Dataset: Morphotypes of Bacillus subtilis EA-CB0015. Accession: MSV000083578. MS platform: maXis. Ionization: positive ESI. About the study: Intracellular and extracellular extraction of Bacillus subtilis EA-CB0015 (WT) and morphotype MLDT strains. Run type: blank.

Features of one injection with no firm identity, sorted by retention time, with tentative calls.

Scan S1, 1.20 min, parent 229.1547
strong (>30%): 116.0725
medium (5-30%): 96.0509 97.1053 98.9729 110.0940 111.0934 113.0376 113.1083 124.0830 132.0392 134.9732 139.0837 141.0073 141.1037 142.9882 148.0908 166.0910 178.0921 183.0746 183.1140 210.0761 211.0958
Ion formula probably C11H21N2O3+. The call may need more than this one scan. Some main peaks are unassigned, so the spectrum may be mixed.

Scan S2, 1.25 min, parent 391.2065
strong (>30%): 212.1290 [C11H18NO3+ (C6H13NO5 lost)] 230.1385 [C11H20NO4+ (C6H11NO4 lost)] 231.1438 307.1664 [C16H23N2O4+ (CH8O4 lost)]
medium (5-30%): 110.0741 116.0711 [C5H10NO2+] 128.1086 [C7H14NO+] 129.1017 [C6H13N2O+] 164.1091 177.0072 180.0972 189.0791 195.0781 [C9H11N2O3+ (C8H20O5 lost)] 198.1140 [C10H16NO3+ (C7H15NO5 lost)] 216.1237 [C10H18NO4+ (C7H13NO4 lost)] 221.1062 242.0978 248.1463 307.1299 [C15H19N2O5+ (C2H12O3 lost)] 355.1906 [C17H27N2O6+ (2 H2O lost)] 356.1943 373.1912
Ion C17H31N2O8+, likely [M+H]+ of C17H30N2O8; structure open. Class: Carboxylic acids and derivatives. A better scan would help confirm this. Estimated probability 0.87.
Possible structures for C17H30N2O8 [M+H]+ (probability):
CC(C)CC(NCC(=O)C(O)C(O)C(O)CO)C(=O)N1CCCC1C(=O)O (in silico) 0.16
something else 0.84

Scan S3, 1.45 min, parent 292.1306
strong (>30%): 146.0608 [C9H8NO+ (C5H10N2O3 lost)] 188.0711 [C11H10NO2+ (C3H8N2O2 lost)]
medium (5-30%): 110.0739 118.0655 [C8H8N+ (C6H10N2O4 lost)] 120.0807 [C8H10N+ (C6H8N2O4 lost)] 130.0629 132.0652 [C5H10NO3+ (C9H8N2O lost)] 132.0826 [C9H10N+ (C5H8N2O4 lost)] 136.0777 143.0737 144.0825 [C10H10N+ (C4H8N2O4 lost)] 149.0617 159.0930 [C10H11N2+ (C4H7NO4 lost)] 175.1225 [C11H15N2+ (C3H3NO4 lost)] 183.0926 [C12H11N2+ (C2H7NO4 lost)] 183.1496 184.1142 [C13H14N+ (CH4N2O4 lost)] 186.0986 187.0844 189.0741 215.1451 222.1615
Tentatively NC(CO)C(=O)NC(Cc1c[nH]c2ccccc12)C(=O)O or a related isomer (C14H17N3O4, [M+H]+). Class: Carboxylic acids and derivatives. Estimated probability 0.62.
Possible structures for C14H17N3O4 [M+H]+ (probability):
NC(CO)C(=O)NC(Cc1c[nH]c2ccccc12)C(=O)O 0.62
something else 0.38

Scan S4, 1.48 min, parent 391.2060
strong (>30%): 230.1385 [C11H20NO4+ (C6H11NO4 lost)]
medium (5-30%): 101.0691 106.0498 [C3H8NO3+] 116.0700 [C5H10NO2+] 128.1090 129.1039 [C6H13N2O+] 147.1154 148.0609 [C5H10NO4+] 192.1029 [C11H14NO2+ (C6H17NO6 lost)] 194.1157 196.1369 212.1278 [C11H18NO3+ (C6H13NO5 lost)] 231.1420 242.1564 [C16H20NO+ (CH11NO7 lost)] 243.1098 [C8H19O8+ (C9H12N2 lost)] 254.1283 257.0871 258.1350 [C12H20NO5+ (C5H11NO3 lost)] 307.1639 308.1644 310.1435 355.1860 [C17H27N2O6+ (2 H2O lost)]
Ion C17H31N2O8+, likely [M+H]+ of C17H30N2O8; structure open. Class: Carboxylic acids and derivatives. A better scan would help confirm this. Estimated probability 0.82.
Possible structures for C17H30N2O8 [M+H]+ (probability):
CC(C)CC(NCC(=O)C(O)C(O)C(O)CO)C(=O)N1CCCC1C(=O)O (in silico) 0.14
something else 0.86

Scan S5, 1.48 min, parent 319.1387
strong (>30%): 130.0626 188.0708 [C11H10NO2+ (C4H9N3O2 lost)]
medium (5-30%): 110.0627 129.1034 [C6H13N2O+ (C9H6N2O3 lost)] 132.0830 144.0800 [C10H10N+ (C5H9N3O4 lost)] 146.0567 [C4H8N3O3+ (C11H11NO lost)] 155.1168 159.0951 169.0750 [C11H9N2+ (C4H10N2O4 lost)] 183.0923 [C12H11N2+ (C3H8N2O4 lost)] 187.0808 189.0791 198.1076 205.0937 [C6H13N4O4+ (C9H6 lost)] 211.0875 [C13H11N2O+ (C2H8N2O3 lost)] 214.1145 215.0924 [C11H11N4O+ (C4H8O3 lost)] 237.1486 243.0732 256.0958 319.1355
Ion formula probably C15H19N4O4+. The call may need more than this one scan. Estimated probability 0.60.

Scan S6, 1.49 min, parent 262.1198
strong (>30%): 146.0609 [C9H8NO+ (C4H8N2O2 lost)] 188.0723 [C11H10NO2+ (C2H6N2O lost)]
medium (5-30%): 107.0523 110.0746 113.0725 [C5H9N2O+ (C8H7NO2 lost)] 115.0554 [C9H7+ (C4H9N3O3 lost)] 119.0491 [C8H7O+ (C5H9N3O2 lost)] 120.0826 [C8H10N+ (C5H6N2O3 lost)] 130.0639 132.0823 [C9H10N+ (C4H6N2O3 lost)] 136.0772 [C8H10NO+ (C5H6N2O2 lost)] 137.0771 142.0662 [C10H8N+ (C3H8N2O3 lost)] 144.0844 147.0677 154.0785 155.0846 [C12H11+ (CH5N3O3 lost)] 158.0822 [C7H12NO3+ (C6H4N2 lost)] 159.0952 170.0593 [C11H8NO+ (C2H8N2O2 lost)] 171.0690 216.1133 [C12H14N3O+ (CH2O2 lost)]
[M+H]+ of C13H15N3O3; probably Glycyl-tryptophan, NCC(=O)NC(Cc1c[nH]c2ccccc12)C(=O)O or a near isomer. Class: Carboxylic acids and derivatives. Estimated probability 0.70.
Possible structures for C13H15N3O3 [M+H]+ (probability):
Glycyl-tryptophan, NCC(=O)NC(Cc1c[nH]c2ccccc12)C(=O)O 0.70
something else 0.30

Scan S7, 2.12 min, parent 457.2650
strong (>30%): 245.1129 [C10H17N2O5+]
medium (5-30%): 129.0745 129.1044 148.0637 149.1098 157.1011 [C12H13+] 166.0817 [C4H12N3O4+] 168.1118 184.0687 185.1658 [C10H21N2O+] 187.1091 [C8H15N2O3+] 188.0771 203.1006 211.1462 [C11H19N2O2+] 215.1389 [C10H19N2O3+] 220.0958 226.1251 [C15H16NO+] 229.1546 [C11H21N2O3+] 245.0721 [C16H9N2O+] 246.1095 [C9H16N3O5+] 247.0984 264.1196 [C9H18N3O6+ (C12H19NO lost)]
Ion C21H37N4O7+, likely [M+H]+ of C21H36N4O7; structure open. A better scan would help confirm this. Estimated probability 0.80.

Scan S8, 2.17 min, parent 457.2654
strong (>30%): 245.1140 [C10H17N2O5+]
medium (5-30%): 185.1632 203.1045 [C8H15N2O4+] 214.1030 [C5H16N3O6+] 229.1568 [C11H21N2O3+] 246.1166
weak (<5%): 129.1026 [C6H13N2O+] 140.0722 148.0623 [C5H10NO4+] 162.0919 [C10H12NO+] 183.1489 188.0694 189.0516 [C6H9N2O5+] 215.1008 [C4H15N4O6+] 215.1308 290.1179
Ion C21H37N4O7+, likely [M+H]+ of C21H36N4O7; structure open. A better scan would help confirm this. Estimated probability 0.80.

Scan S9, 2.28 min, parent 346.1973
strong (>30%): 152.0663 [C3H10N3O4+ (C12H18O2 lost)] 173.0957 [C12H13O+ (C3H15N3O5 lost)] 183.1114 198.0759 [C9H12NO4+ (C6H16N2O2 lost)] 201.1253 [C9H17N2O3+ (C6H11NO3 lost)]
medium (5-30%): 110.0274 110.0722 [C5H8N3+] 118.0888 129.1022 [C6H13N2O+] 141.1022 [C7H13N2O+] 142.0882 169.0967 [C8H13N2O2+ (C7H15NO4 lost)] 170.1092 187.1078 [C8H15N2O3+ (C7H13NO3 lost)] 194.1270 197.1023 [C7H17O6+ (C8H11N3 lost)] 197.1280 [C10H17N2O2+ (C5H11NO4 lost)] 199.0774 211.1070 [C10H15N2O3+ (C5H13NO3 lost)] 215.1028 [C9H15N2O4+ (C6H13NO2 lost)] 288.1629 303.0682
Ion formula probably C15H28N3O6+. A better scan would help confirm this. Estimated probability 0.64.
Possible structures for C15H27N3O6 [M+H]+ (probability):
Leu-Asp-Val, CC(C)CC(N)C(=O)NC(CC(=O)O)C(=O)NC(C(=O)O)C(C)C 0.12
Val-Asp-Ile, CCC(C)C(NC(=O)C(CC(=O)O)NC(=O)C(N)C(C)C)C(=O)O 0.04
Ile-Asp-Val, CCC(C)C(N)C(=O)NC(CC(=O)O)C(=O)NC(C(=O)O)C(C)C 0.03
something else 0.81

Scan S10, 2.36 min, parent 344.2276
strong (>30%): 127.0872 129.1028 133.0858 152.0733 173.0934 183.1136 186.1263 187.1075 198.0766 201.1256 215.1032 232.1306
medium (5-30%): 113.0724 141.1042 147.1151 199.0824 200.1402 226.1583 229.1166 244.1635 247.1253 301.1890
Fragments with one fitting formula: 113.0724 C5H9N2O+.

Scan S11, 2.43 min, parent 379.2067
strong (>30%): 114.0933 216.1219 [C10H18NO4+ (C6H13NO4 lost)]
medium (5-30%): 115.0940 120.0831 129.1052 136.0756 [C8H10NO+] 150.0943 156.0764 160.0993 180.1014 [C10H14NO2+ (C6H17NO6 lost)] 197.1246 198.1125 [C10H16NO3+ (C6H15NO5 lost)] 213.1578 217.1569 [C10H21N2O3+ (C6H10O5 lost)] 234.1342 [C10H20NO5+ (C6H11NO3 lost)] 259.1673 [C12H23N2O4+ (C4H8O4 lost)] 295.1646 [C15H23N2O4+ (CH8O4 lost)]
weak (<5%): 110.0709 132.0981 209.1125 [C7H17N2O5+ (C9H14O3 lost)] 214.1598 343.1766
Ion formula probably C16H31N2O8+. Estimated probability 0.71.

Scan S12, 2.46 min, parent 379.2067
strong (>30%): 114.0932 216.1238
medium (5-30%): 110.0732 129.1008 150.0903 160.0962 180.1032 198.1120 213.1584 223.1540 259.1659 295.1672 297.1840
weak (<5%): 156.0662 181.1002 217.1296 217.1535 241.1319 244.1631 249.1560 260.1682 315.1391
Ion formula probably C16H31N2O8+. Some main peaks are unassigned, so the spectrum may be mixed.

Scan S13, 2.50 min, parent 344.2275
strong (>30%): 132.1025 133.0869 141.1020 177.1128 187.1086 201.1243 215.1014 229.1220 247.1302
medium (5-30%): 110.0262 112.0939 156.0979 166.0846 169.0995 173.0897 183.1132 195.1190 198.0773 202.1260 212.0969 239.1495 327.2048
Unassigned.

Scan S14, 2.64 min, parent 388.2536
strong (>30%): 133.0863 [C6H13O3+] 177.1134 [C8H17O4+]
medium (5-30%): 110.0726 116.0724 120.0813 127.0903 129.1034 130.1060 141.1067 147.1126 155.0828 209.1016 [C8H17O6+ (C8H21NO3 lost)] 213.0868 213.1292 [C15H17O+ (CH21NO8 lost)] 215.1398 229.1522 235.1163 239.1478 [C10H23O6+ (C6H15NO3 lost)] 263.1448 283.1713 327.2057 371.2244
[M+NH4]+ of C16H34O9, probably Octaethylene glycol, OCCOCCOCCOCCOCCOCCOCCOCCO. Estimated probability 0.83.
Possible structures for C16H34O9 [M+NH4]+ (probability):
Octaethylene glycol, OCCOCCOCCOCCOCCOCCOCCOCCO 0.83
something else 0.17

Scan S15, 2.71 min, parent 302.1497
strong (>30%): 132.0817 [C9H10N+ (C7H10N2O3 lost)] 159.0925 [C10H11N2+ (C6H9NO3 lost)]
medium (5-30%): 114.0560 [C5H8NO2+ (C11H12N2O lost)] 116.0698 [C5H10NO2+ (C11H10N2O lost)] 130.0661 [C9H8N+ (C7H12N2O3 lost)] 142.0663 [C10H8N+ (C6H12N2O3 lost)] 144.0804 [C10H10N+ (C6H10N2O3 lost)] 160.0941 170.0607 [C11H8NO+ (C5H12N2O2 lost)] 188.0698 [C11H10NO2+ (C5H10N2O lost)] 211.0894 239.0811 [C14H11N2O2+ (C2H9NO lost)] 283.1095 285.1220 [C16H17N2O3+ (NH3 lost)]
weak (<5%): 110.0717 [C5H8N3+ (C11H12O3 lost)] 125.0729 146.0607 171.0663 185.0690 209.1069 247.0863
[M+H]+ of C16H19N3O3; probably trp-pro, NC(Cc1c[nH]c2ccccc12)C(=O)N1CCCC1C(=O)O or a near isomer. Class: Carboxylic acids and derivatives. Estimated probability 0.82.
Possible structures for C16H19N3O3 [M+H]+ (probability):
trp-pro, NC(Cc1c[nH]c2ccccc12)C(=O)N1CCCC1C(=O)O 0.82
something else 0.18

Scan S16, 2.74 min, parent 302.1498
strong (>30%): 132.0816 [C9H10N+ (C7H10N2O3 lost)] 159.0929 [C10H11N2+ (C6H9NO3 lost)]
medium (5-30%): 114.0575 116.0721 [C5H10NO2+ (C11H10N2O lost)] 130.0666 [C9H8N+ (C7H12N2O3 lost)] 142.0647 [C10H8N+ (C6H12N2O3 lost)] 144.0812 [C10H10N+ (C6H10N2O3 lost)] 160.0789 160.0972 170.0622 185.0696 188.0721 [C11H10NO2+ (C5H10N2O lost)] 211.0864 [C13H11N2O+ (C3H9NO2 lost)] 239.0826 [C14H11N2O2+ (C2H9NO lost)] 247.0875 265.1023 283.1086 285.1210
weak (<5%): 110.0732 115.0565 207.0926 [C14H11N2+ (C2H9NO3 lost)] 212.0931
Tentatively trp-pro, NC(Cc1c[nH]c2ccccc12)C(=O)N1CCCC1C(=O)O or a related isomer (C16H19N3O3, [M+H]+). Class: Carboxylic acids and derivatives. Estimated probability 0.67.
Possible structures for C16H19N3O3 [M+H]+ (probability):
trp-pro, NC(Cc1c[nH]c2ccccc12)C(=O)N1CCCC1C(=O)O 0.67
something else 0.33

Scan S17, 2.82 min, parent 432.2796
strong (>30%): 133.0867 [C6H13O3+] 177.1120 [C8H17O4+]
medium (5-30%): 110.0711 129.1026 141.1060 143.1191 159.0911 166.0863 [C9H12NO2+] 173.1277 178.1125 183.1110 211.1411 215.1365 221.1421 227.1063 [C15H15O2+] 229.1513 263.1377 272.1738 327.1981 363.2090 371.2235 415.2529 [C18H39O10+ (NH3 lost)]
Ion formula probably C18H42NO10+. The call may need more than this one scan. Estimated probability 0.54.
Possible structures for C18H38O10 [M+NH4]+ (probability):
Nonaethylene glycol, OCCOCCOCCOCCOCCOCCOCCOCCOCCO 0.35
something else 0.65

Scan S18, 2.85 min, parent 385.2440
strong (>30%): 229.1541 [C11H21N2O3+ (C7H12N2O2 lost)]
medium (5-30%): 110.0710 [C5H8N3+] 120.0814 [C8H10N+] 129.1028 [C6H13N2O+] 136.0755 [C8H10NO+] 143.1190 [C7H15N2O+] 156.0747 169.1335 [C9H17N2O+] 183.1496 [C10H19N2O+] 197.1324 [C15H17+ (C3H16N4O5 lost)] 215.1365 230.1577 294.1273
weak (<5%): 139.0910 153.0461 155.0799 166.0853 184.1162 195.0830 249.0922 292.1392 324.1416
Ion formula probably C18H33N4O5+. Estimated probability 0.60.

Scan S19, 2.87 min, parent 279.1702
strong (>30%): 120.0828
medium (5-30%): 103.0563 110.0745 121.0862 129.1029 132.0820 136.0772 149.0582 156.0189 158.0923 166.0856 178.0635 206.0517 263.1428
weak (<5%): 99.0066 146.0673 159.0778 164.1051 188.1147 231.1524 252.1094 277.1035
Composition C15H23N2O3+; not identified further. A better scan would help confirm this. Some main peaks are unassigned, so the spectrum may be mixed.

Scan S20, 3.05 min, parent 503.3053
strong (>30%): 133.0872 [C6H13O3+] 177.1129 [C8H17O4+]
medium (5-30%): 110.0727 120.0822 129.1046 134.0889 141.1007 159.0931 183.1501 211.1161 226.1538 235.1014 263.1400
weak (<5%): 171.1097 175.0951 181.0596 197.1320 [C15H17+] 213.0909 [C14H13O2+] 215.1438 [C15H19O+] 221.1421 229.1552 263.1732
Ion formula probably C22H47O12+. Another ion of the same compound would help confirm this. Estimated probability 0.73.

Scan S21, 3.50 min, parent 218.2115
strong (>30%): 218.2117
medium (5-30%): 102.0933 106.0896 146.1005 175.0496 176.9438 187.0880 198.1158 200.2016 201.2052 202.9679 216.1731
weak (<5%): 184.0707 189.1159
Composition C12H28NO2+; not identified further.

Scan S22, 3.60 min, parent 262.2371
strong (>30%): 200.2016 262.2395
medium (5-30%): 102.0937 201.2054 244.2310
Formula candidates: C14H32NO3+ (39% of fragment height).
